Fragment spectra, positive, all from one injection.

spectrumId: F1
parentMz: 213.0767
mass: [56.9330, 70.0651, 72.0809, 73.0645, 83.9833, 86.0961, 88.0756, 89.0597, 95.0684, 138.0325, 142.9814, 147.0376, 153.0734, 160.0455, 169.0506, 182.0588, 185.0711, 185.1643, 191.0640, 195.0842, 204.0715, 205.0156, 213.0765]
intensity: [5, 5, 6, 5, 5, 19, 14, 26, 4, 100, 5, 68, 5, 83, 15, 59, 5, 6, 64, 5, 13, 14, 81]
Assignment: Low-mass fragments fit 169.0506 C9H5N4+, 89.0597 C4H9O2+, 86.0961 C5H12N+, 73.0645 C4H9O+. Often a marker: 89.0597 (polyethylene glycol unit), 86.0961 (leucine or isoleucine immonium); isomers are possible. Observed at 541 s.

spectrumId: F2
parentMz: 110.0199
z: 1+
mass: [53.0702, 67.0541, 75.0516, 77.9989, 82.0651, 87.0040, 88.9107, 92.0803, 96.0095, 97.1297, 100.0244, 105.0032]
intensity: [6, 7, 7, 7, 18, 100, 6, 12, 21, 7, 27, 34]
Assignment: Reads as magnesium adduct ion (MgC2H4N3O+). A better scan would help confirm this. Observed at 542 s.

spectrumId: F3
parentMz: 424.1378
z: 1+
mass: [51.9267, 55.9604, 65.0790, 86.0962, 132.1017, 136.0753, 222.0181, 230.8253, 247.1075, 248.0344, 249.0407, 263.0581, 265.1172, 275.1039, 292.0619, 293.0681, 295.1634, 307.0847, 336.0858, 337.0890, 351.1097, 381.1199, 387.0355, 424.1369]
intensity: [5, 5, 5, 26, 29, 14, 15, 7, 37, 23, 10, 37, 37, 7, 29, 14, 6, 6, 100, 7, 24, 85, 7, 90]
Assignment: Low-mass fragments fit 136.0753 C8H10NO+, 132.1017 C6H14NO2+, 86.0962 C5H12N+. Often a marker: 86.0962 (leucine or isoleucine immonium); isomers are possible. Ranked ion formulas (unconfirmed): C15H26N3O9S+ 0.26. Observed at 542 s.

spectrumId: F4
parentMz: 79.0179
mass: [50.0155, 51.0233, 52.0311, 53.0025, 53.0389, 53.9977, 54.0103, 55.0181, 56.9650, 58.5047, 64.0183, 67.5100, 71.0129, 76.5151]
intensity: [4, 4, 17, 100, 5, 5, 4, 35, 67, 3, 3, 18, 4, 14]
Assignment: Composition C5H3O+; not identified further. This ion alone may not settle the call. Observed at 542 s.

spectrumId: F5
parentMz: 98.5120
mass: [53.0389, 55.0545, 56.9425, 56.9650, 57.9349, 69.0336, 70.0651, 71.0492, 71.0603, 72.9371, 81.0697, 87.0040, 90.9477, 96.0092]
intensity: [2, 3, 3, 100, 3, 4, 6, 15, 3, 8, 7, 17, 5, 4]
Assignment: No annotation. Observed at 542 s.

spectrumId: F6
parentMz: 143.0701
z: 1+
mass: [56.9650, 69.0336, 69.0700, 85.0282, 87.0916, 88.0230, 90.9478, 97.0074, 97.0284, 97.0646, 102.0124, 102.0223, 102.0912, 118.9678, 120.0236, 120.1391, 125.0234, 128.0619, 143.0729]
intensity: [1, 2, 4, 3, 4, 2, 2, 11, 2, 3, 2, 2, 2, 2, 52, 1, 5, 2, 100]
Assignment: Low-mass fragments fit 97.0646 C6H9O+, 85.0282 C4H5O2+, 69.0700 C5H9+. Observed at 544 s.

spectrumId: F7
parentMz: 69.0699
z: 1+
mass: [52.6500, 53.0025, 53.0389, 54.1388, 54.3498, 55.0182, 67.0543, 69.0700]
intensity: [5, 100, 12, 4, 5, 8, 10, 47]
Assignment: Tentative composition C5H9+. Observed at 544 s.

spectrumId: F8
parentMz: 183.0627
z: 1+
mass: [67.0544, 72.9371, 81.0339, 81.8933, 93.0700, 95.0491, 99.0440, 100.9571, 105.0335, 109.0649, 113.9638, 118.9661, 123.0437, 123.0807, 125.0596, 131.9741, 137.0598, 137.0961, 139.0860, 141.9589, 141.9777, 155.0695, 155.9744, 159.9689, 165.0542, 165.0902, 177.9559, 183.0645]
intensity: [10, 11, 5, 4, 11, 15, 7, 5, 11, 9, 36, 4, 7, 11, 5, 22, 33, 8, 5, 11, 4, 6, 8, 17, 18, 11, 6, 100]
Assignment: Low-mass fragments fit 99.0440 C5H7O2+, 67.0544 C5H7+. Observed at 545 s.

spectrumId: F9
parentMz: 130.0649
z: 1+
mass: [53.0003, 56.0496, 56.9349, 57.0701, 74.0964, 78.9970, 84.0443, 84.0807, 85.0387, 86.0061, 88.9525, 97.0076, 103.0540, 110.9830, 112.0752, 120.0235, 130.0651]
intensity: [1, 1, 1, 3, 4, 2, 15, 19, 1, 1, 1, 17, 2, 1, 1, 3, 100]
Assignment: Tentative composition C9H8N+. May be an in-source fragment. Observed at 547 s.

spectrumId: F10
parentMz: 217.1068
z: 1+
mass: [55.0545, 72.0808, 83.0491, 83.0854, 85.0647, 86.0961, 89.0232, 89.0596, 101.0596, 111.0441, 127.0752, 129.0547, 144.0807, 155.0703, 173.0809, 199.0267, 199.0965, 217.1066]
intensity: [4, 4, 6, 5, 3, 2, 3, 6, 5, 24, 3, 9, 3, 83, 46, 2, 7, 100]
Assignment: Tentatively Lactone G (AA-DEG), O=C1CCCCC(=O)OCCOCCO1 or a related isomer (C10H16O5, [M+H]+). Observed at 547 s.
Peak formulas, by exact mass: 55.0545: C4H7+ loss of C6H10O5; 83.0491: C5H7O+ loss of C5H10O4; 83.0854: C6H11+ loss of C4H6O5; 85.0647: C5H9O+ loss of C5H8O4; 89.0232: C3H5O3+ loss of C7H12O2; 89.0596: C4H9O2+ loss of C6H8O3; 101.0596: C5H9O2+ loss of C5H8O3; 111.0441: C6H7O2+ loss of C4H10O3; 129.0547: C6H9O3+ loss of C4H8O2; 155.0703: C8H11O3+ loss of C2H6O2; 173.0809: C8H13O4+ loss of C2H4O; 199.0965: C10H15O4+ loss of H2O; 217.1066: C10H17O5+ (precursor)
Candidates for C10H16O5 [M+H]+, with the chance of each: 0.31 Lactone G (AA-DEG), O=C1CCCCC(=O)OCCOCCO1; 0.69 none of these

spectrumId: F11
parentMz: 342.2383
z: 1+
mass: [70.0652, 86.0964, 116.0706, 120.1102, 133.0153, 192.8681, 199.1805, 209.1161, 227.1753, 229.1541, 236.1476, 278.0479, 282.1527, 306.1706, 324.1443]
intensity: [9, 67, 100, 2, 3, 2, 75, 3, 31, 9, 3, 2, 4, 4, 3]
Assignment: Tentatively Ile-Ile-Pro, CCC(C)C(N)C(=O)NC(C(=O)N1CCCC1C(=O)O)C(C)CC or a related isomer (C17H31N3O4, [M+H]+). Observed at 548 s.
Peak formulas, by exact mass: 70.0652: C4H8N+; 86.0964: C5H12N+; 116.0706: C5H10NO2+; 199.1805: C11H23N2O+ loss of C6H9NO3; 227.1753: C12H23N2O2+ loss of C5H9NO2; 229.1541: C11H21N2O3+ loss of C6H11NO
Candidates for C17H31N3O4 [M+H]+, with the chance of each: 0.25 Ile-Ile-Pro, CCC(C)C(N)C(=O)NC(C(=O)N1CCCC1C(=O)O)C(C)CC; 0.08 Ile-Leu-Pro, CCC(C)C(N)C(=O)NC(CC(C)C)C(=O)N1CCCC1C(=O)O; 0.05 Leu-Ile-Pro, CCC(C)C(NC(=O)C(N)CC(C)C)C(=O)N1CCCC1C(=O)O; 0.05 Leu-Leu-Pro, CC(C)CC(N)C(=O)NC(CC(C)C)C(=O)N1CCCC1C(=O)O; 0.57 none of these

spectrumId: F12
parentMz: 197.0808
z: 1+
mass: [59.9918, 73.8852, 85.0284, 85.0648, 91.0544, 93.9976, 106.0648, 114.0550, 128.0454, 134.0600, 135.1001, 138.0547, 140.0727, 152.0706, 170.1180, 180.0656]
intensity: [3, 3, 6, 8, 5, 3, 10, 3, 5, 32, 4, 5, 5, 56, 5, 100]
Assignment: Composition C10H13O4+; not identified further. A better scan would help confirm this. Much of the strong signal is not assigned to this ion. Observed at 548 s.

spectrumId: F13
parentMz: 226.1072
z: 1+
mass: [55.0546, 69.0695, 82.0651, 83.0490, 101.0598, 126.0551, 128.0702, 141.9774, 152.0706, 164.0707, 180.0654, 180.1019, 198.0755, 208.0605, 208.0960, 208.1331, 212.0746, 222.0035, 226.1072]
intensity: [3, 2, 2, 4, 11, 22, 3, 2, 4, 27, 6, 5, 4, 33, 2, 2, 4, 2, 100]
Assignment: C11H16NO4+; most likely C11H15NO4 as [M+H]+. No structure assigned. Observed at 550 s.
Peak formulas, by exact mass: 55.0546: C4H7+ loss of C7H9NO4; 69.0695: C5H9+ loss of C6H7NO4; 82.0651: C5H8N+ loss of C6H8O4; 83.0490: C5H7O+ loss of C6H9NO3; 101.0598: C5H9O2+ loss of C6H7NO2; 126.0551: C6H8NO2+ loss of C5H8O2; 128.0702: C6H10NO2+ loss of C5H6O2; 152.0706: C8H10NO2+ loss of C3H6O2; 164.0707: C9H10NO2+ loss of C2H6O2; 180.0654: C9H10NO3+ loss of C2H6O; 180.1019: C10H14NO2+ loss of CH2O2; 198.0755: C9H12NO4+ loss of C2H4; 208.0960: C11H14NO3+ loss of H2O; 226.1072: C11H16NO4+ (precursor)

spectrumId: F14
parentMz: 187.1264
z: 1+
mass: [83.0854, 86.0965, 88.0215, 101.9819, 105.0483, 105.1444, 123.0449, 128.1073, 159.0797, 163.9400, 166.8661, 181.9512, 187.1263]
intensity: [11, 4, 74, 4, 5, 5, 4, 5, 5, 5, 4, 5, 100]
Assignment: Likely 3-cyclohexyl-1,1-dimethylthiourea, CN(C)C(=S)NC1CCCCC1 (C9H18N2S, [M+H]+). Observed at 550 s.
Peak formulas, by exact mass: 83.0854: C6H11+ (*C1CCCCC1); 86.0965: C5H12N+ loss of C4H7NS; 88.0215: C3H6NS+ loss of C6H13N; 105.0483: C3H9N2S+ loss of C6H10; 187.1263: C9H19N2S+ (precursor)
Candidates for C9H18N2S [M+H]+, with the chance of each: 0.72 3-cyclohexyl-1,1-dimethylthiourea, CN(C)C(=S)NC1CCCCC1; 0.28 none of these

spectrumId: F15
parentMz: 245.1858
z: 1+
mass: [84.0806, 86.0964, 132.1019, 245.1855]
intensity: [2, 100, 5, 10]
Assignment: Tentatively Leucylleucine, CC(C)CC(N)C(=O)NC(CC(C)C)C(=O)O or a related isomer (C12H24N2O3, [M+H]+). Observed at 551 s.
Peak formulas, by exact mass: 86.0964: C5H12N+ loss of C7H13NO3; 132.1019: C6H14NO2+ loss of C6H11NO; 245.1855: C12H25N2O3+ (precursor)
Candidates for C12H24N2O3 [M+H]+, with the chance of each: 0.53 Leucylleucine, CC(C)CC(N)C(=O)NC(CC(C)C)C(=O)O; 0.07 H-Leu-Ile-OH, CCC(C)C(NC(=O)C(N)CC(C)C)C(=O)O; 0.04 H-Ile-Leu-OH, CCC(C)C(N)C(=O)NC(CC(C)C)C(=O)O; 0.36 none of these

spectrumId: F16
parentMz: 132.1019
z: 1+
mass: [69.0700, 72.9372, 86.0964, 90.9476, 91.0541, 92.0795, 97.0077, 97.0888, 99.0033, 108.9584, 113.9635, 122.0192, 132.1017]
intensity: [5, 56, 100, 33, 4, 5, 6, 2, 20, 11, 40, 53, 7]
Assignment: Tentatively Leucine, CC(C)CC(N)C(=O)O or a related isomer (C6H13NO2, [M+H]+). Much of the strong signal is not assigned to this ion. Observed at 553 s.

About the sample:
Sample origin: Homo sapiens
Method: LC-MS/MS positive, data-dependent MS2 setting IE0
Treatment: vegan diet
Material: stool
Extract: wet
Title: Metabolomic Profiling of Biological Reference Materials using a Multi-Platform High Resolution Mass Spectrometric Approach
